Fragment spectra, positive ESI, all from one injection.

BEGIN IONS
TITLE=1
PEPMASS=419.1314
151.044 4
339.039 3
343.089 3
346.065 3
361.098 3
371.073 14 C19H15O8+ loss of C2H8O
372.079 4
374.065 6
389.086 100 C19H17O9+ loss of C2H6
390.091 16
391.098 5
403.102 4 C20H19O9+ loss of CH4
404.100 10
419.135 25 precursor
END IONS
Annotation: Tentatively 7-Hydroxy-3,3',4',5,6,8-hexamethoxyflavone, COc1ccc(-c2oc3c(OC)c(O)c(OC)c(OC)c3c(=O)c2OC)cc1OC or a related isomer (C21H22O9, [M+H]+). Likely class: Flavonoids. RT = 282 s.
Structure candidates for C21H22O9 [M+H]+, most likely first: COc1ccc(-c2oc3c(OC)c(OC)c(OC)c(O)c3c(=O)c2OC)cc1OC (30%); Natsudaidain, COc1ccc(-c2oc3c(OC)c(OC)c(OC)c(OC)c3c(=O)c2O)cc1OC (7%); 7-Hydroxy-3,3',4',5,6,8-hexamethoxyflavone, COc1ccc(-c2oc3c(OC)c(O)c(OC)c(OC)c3c(=O)c2OC)cc1OC (5%); Gardenin A, COc1cc(-c2cc(=O)c3c(O)c(OC)c(OC)c(OC)c3o2)cc(OC)c1OC (3%); not listed (55%)

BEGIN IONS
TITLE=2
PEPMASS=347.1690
95.015 9
95.088 13
105.069 8 C8H9+
107.085 85 C8H11+
108.095 10
109.100 9 C8H13+
110.103 8
113.023 9 C5H5O3+
135.091 11
135.117 100 C10H15+
136.118 18
141.019 69
147.121 7
153.126 34
END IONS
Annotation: Ion formula probably C16H27O8+. This scan alone may not settle the call. RT = 204 s

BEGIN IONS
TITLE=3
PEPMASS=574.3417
126.022 74 C2H8NO3S+
159.116 17 C12H15+
184.068 19
213.162 29 C16H21+
225.166 16 C14H25S+
241.194 19 C18H25+
251.179 29 C19H23+
253.184 31
377.282 24 C27H37O+
395.296 18 C24H43O2S+
500.291 28
502.298 29 C29H44NO4S+ loss of H8O4
520.304 100
521.311 33 C26H49O8S+ loss of C3H3N
END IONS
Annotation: Tentatively CC(CCC(O)C(C)C(=O)NCCS(=O)(=O)O)C1CCC2C3C(O)CC4CC(O)CCC4(C)C3CC(O)C12C or a related isomer (C29H51NO8S, [M+H]+). Likely class: Steroids and steroid derivatives. RT = 267 s.
Structure candidates for C29H51NO8S [M+H]+, most likely first: CC(CCC(O)C(C)C(=O)NCCS(=O)(=O)O)C1CCC2C3C(O)CC4CC(O)CCC4(C)C3CC(O)C12C (10%); not listed (90%)

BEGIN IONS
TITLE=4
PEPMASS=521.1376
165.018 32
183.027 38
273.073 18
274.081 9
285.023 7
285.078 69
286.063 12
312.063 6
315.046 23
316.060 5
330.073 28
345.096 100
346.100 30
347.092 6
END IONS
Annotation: Ranked ion formulas (unconfirmed): C23H25N2O12+ (score 0.22, explains 91%); C15H31N4O12P2+ (score 0.12, explains 98%). RT = 196 s

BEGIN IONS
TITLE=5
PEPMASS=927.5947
335.235 33 C24H31O+
336.241 8
353.248 16 C24H33O2+
354.246 4 C16H36NO7+
371.256 5 C24H35O3+
410.267 29 C26H36NO3+
411.272 8
428.279 49 C26H38NO4+
429.282 16
446.289 100 C26H40NO5+
447.293 27
448.296 5
464.298 60 C26H42NO6+
465.303 16
END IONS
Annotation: Ion formula probably C52H83N2O12+. Likely class: Steroids and steroid derivatives. RT = 257 s

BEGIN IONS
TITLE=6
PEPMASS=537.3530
130.049 33 C5H8NO3+
138.055 17 C7H8NO2+
147.076 45 C5H11N2O3+
148.004 86
204.086 17 C8H14NO5+
227.144 25
319.243 39
337.251 100
338.255 25
395.252 25 C21H35N2O5+
413.264 30 C21H37N2O6+
483.319 34 C29H43N2O4+ loss of 3 H2O
484.253 31
502.255 26
END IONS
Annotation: Composition C29H49N2O7+; not identified further. Likely class: Steroids and steroid derivatives. RT = 263 s

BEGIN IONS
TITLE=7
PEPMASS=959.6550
337.250 29 C24H33O+
412.282 100 C26H38NO3+
413.286 19
426.298 20 C27H40NO3+
430.292 55 C26H40NO4+
440.315 23 C28H42NO3+
444.312 15
448.303 19 C26H42NO5+
458.328 14
464.281 18
466.315 21 C26H44NO6+
488.298 43 C28H42NO6+
489.301 22
494.346 19 C28H48NO6+
END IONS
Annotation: Ion formula probably C54H91N2O12+. RT = 279 s.
Structure candidates for C27H45NO6 [2M+H]+, most likely first: COC1CC2CC(O)CCC2(C)C2CC(O)C3(C)C(C(C)CCC(=O)NCC(=O)O)CCC3C12 (13%); COC1CC2C(C(O)CC3CC(O)CCC32C)C2CCC(C(C)CCC(=O)NCC(=O)O)C12C (4%); COC1CCC2(C)C(C1)CC(O)C1C2CC(O)C2(C)C(C(C)CCC(=O)NCC(=O)O)CCC12 (4%); not listed (79%)

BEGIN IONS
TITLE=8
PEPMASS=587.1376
138.053 6
184.076 15
359.068 13
381.054 27 C18H14NaO8+
382.069 6
389.123 13 C20H21O8+
390.124 10
396.070 19 C17H16O11+•
396.088 24
397.084 6
411.104 100 C20H20NaO8+
412.107 18
413.119 11
558.030 6
END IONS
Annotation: Likely formula C26H28O14 ([M+Na]+, ion C26H28NaO14+). Likely class: Flavonoids. This ion alone may not settle the call. RT = 226 s

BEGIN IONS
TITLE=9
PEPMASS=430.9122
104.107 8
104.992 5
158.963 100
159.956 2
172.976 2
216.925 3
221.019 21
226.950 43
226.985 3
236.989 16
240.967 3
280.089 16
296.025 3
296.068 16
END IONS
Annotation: Likely inorganic or metal-containing ion. This scan alone may not settle the call. RT = 14 s

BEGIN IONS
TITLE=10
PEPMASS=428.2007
104.104 11
105.069 3
105.111 2
147.118 2
184.073 63 C5H15NO4P+
185.075 7
227.067 2
245.140 2
254.980 4
255.063 100 C8H16O7P+
428.202 6 precursor
END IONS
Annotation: Tentatively the lipid LPC 9:1;O2 (C17H34NO9P, [M+H]+). This scan alone may not settle the call. RT = 175 s

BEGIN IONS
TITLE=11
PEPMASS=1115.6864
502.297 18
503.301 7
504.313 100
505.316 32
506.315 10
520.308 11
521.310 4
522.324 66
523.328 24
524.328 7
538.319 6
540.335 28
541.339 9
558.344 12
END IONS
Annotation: Composition C58H103N2O14S2+; not identified further. RT = 292 s

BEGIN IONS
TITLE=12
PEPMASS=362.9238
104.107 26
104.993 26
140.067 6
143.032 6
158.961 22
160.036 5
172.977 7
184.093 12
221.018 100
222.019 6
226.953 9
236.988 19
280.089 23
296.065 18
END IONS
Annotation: Likely inorganic or metal-containing ion. This scan alone may not settle the call. RT = 15 s

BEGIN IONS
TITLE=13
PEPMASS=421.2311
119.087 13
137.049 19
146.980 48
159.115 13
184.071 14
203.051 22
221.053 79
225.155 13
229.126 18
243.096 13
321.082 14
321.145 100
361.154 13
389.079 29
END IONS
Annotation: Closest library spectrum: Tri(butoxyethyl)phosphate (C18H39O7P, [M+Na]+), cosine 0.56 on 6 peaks; too weak to name it. RT = 224 s

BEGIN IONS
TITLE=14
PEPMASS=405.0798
149.011 3
185.052 7
211.113 4
228.988 3
229.050 100 C13H9O4+
230.018 4
230.050 12
237.052 4
256.055 15
257.050 3
285.083 3
337.179 4
337.205 5
339.228 5
END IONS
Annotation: Likely formula C19H16O10 ([M+H]+, ion C19H17O10+). Likely class: Organooxygen compounds. This scan alone may not settle the call. RT = 182 s.
Structure candidates for C19H16O10 [M+H]+, most likely first: urolithin A 8-O-glucuronide, O=C(O)C1OC(Oc2ccc3c(c2)c(=O)oc2cc(O)ccc23)C(O)C(O)C1O (18%); O=C(O)C1OC(Oc2ccc3c(c2)oc(=O)c2cc(O)ccc23)C(O)C(O)C1O (13%); not listed (69%)

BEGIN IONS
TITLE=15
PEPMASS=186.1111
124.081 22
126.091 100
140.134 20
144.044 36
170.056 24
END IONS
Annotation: Likely formula C9H15NO3 ([M+H]+, ion C9H16NO3+). Much of the strong signal is not assigned to this ion. RT = 172 s

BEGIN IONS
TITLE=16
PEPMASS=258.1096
98.985 8
104.107 61 C5H14NO+
124.962 7
124.999 73 C2H6O4P+
127.002 3
140.071 2
143.009 3
166.065 6
169.041 3
184.075 100
185.075 7
198.027 3
228.164 3
258.108 12 precursor
END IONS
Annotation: Composition C8H21NO6P+; not identified further. This scan alone may not settle the call. RT = 21 s

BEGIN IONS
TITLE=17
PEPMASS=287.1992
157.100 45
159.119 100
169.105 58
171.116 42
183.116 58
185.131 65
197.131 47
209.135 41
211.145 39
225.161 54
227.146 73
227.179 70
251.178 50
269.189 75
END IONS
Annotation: Composition C19H27O2+; not identified further. Much of the strong signal is not assigned to this ion. RT = 224 s

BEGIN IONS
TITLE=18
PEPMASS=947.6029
337.252 9
339.266 8 C24H35O+
412.282 52 C26H38NO3+
413.287 14
414.298 15 C26H40NO3+
430.295 47
431.299 14
448.304 20
449.314 6 C29H41N2O2+
464.283 100
465.284 28
466.314 34
467.314 11
482.290 14
END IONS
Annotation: Ion formula probably C52H87N2O11S+. RT = 287 s.
Structure candidates for C52H86N2O11S [M+H]+, most likely first: CC(CCC(=O)NCCS(=O)(=O)O)C1CCC2C3C(O)CC4CC(OC(=O)CNC(=O)CCC(C)C5CCC6C7C(O)CC8CC(O)CCC8(C)C7CC(O)C56C)CCC4(C)C3CCC12C (47%); not listed (53%)

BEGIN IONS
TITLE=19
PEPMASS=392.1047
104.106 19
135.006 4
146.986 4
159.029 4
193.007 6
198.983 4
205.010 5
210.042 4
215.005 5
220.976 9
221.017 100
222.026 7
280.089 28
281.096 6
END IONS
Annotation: Small ions: 104.106 C5H14NO+. Commonly read as 104.106 (choline), though other structures fit. RT = 21 s

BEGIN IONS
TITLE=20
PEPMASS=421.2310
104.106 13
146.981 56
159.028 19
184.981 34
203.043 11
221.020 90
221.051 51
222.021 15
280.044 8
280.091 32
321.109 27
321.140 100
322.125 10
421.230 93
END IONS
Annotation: Composition C18H39NaO7P+; not identified further. RT = 23 s

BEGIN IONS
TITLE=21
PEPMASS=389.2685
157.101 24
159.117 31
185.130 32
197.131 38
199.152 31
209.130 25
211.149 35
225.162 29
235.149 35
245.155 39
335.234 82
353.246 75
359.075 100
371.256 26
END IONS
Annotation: Composition C24H37O4+; not identified further. RT = 281 s

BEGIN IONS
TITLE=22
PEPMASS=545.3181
152.040 22
155.042 31 C4H8N2NaO3+
209.132 16 C16H17+
213.160 16
227.139 18
319.240 42
337.251 95
338.253 37
413.263 21
424.280 35
483.319 22 C27H44N2NaO4+ loss of CH2O3
528.294 42 C28H43NNaO7+ loss of NH3
529.311 18
545.319 100 precursor
END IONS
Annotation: Tentatively Asn-CA, CC(CCC(=O)NC(CC(N)=O)C(=O)O)C1CCC2C3C(O)CC4CC(O)CCC4(C)C3CC(O)C12C or a related isomer (C28H46N2O7, [M+Na]+). Likely class: Steroids and steroid derivatives. RT = 260 s

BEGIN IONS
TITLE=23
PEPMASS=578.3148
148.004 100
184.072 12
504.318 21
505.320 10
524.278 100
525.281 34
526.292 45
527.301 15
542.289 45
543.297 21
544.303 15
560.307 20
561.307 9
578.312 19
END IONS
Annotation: Losses from the precursor: H2O to 560.307, C2H2O3 to 504.318. RT = 289 s

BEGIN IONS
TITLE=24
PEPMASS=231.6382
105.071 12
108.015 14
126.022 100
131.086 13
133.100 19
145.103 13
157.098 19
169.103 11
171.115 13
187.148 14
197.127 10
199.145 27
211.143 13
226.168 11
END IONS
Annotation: Not annotated. RT = 245 s

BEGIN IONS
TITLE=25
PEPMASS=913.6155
309.258 9 C23H33+
337.249 10 C19H33N2O3+
355.263 17 C24H35O2+
356.263 5
373.271 11 C24H37O3+
374.278 3
412.283 26 C26H38NO3+
413.287 9
430.293 26 C26H40NO4+
431.293 7
448.304 100 C26H42NO5+
449.307 27
450.311 5
466.317 3
END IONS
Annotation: Ion formula probably C52H85N2O11+. This scan alone may not settle the call. RT = 290 s.
Structure candidates for C52H84N2O11 [M+H]+, most likely first: CC(CCC(=O)NCC(=O)OC1CCC2(C)C(C1)CC(O)C1C2CC(O)C2(C)C(C(C)CCC(=O)NCC(=O)O)CCC12)C1CCC2C3C(O)CC4CC(O)CCC4(C)C3CC(O)C12C (32%); not listed (68%)

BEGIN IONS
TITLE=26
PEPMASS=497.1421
119.088 9
133.100 15
143.081 9
197.133 15 C15H17+
201.130 8
227.143 9 C16H19O+
265.156 11 C17H22NaO+
321.063 15
321.110 100 C18H18NaO4+
321.222 9
322.116 20 C18H19NaO4+•
339.245 10
367.228 12
442.260 16
END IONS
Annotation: Ion formula probably C24H26NaO10+. This ion alone may not settle the call. RT = 220 s

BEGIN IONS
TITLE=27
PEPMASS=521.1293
165.016 6
183.021 6
284.070 4
285.071 9
286.080 5
297.033 4
312.050 6
315.047 31 C16H11O7+
316.060 6
330.072 26 C17H14O7+•
345.098 100 C18H17O7+
346.060 7
346.105 15 C18H18O7+•
347.105 4
END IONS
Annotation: Likely formula C24H24O13 ([M+H]+, ion C24H25O13+). RT = 198 s

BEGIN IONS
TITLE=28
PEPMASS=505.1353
121.066 6
145.028 5 C9H5O2+
152.107 2
177.055 40 C10H9O3+
178.060 8
178.087 2
299.055 11 C16H11O6+
314.077 9
328.152 28
329.100 100 C18H17O6+
329.153 9
330.103 18
331.112 2
END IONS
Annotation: Ion formula probably C24H25O12+. RT = 203 s

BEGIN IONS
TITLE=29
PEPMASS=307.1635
108.043 27 C6H6NO+
122.059 100 C7H8NO+
136.073 29
138.090 55
140.107 29 C8H14NO+
150.055 77 C8H8NO2+
164.067 25
174.091 51 C11H12NO+
202.123 43 C13H16NO+
216.137 36 C14H18NO+ loss of C2H5NO3
230.117 50 C14H16NO2+ loss of C2H7NO2
244.131 53 C15H18NO2+ loss of CH5NO2
272.128 29 C16H18NO3+ loss of H2O + NH3
289.153 28 C16H21N2O3+ loss of H2O
END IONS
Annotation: Likely formula C16H22N2O4 ([M+H]+, ion C16H23N2O4+). RT = 219 s

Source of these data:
Source given for the study: animalia
Acquired on: maXis
Preparation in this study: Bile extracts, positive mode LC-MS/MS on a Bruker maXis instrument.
Material: bile
Method: positive mode LC-MS/MS, maXis
Study: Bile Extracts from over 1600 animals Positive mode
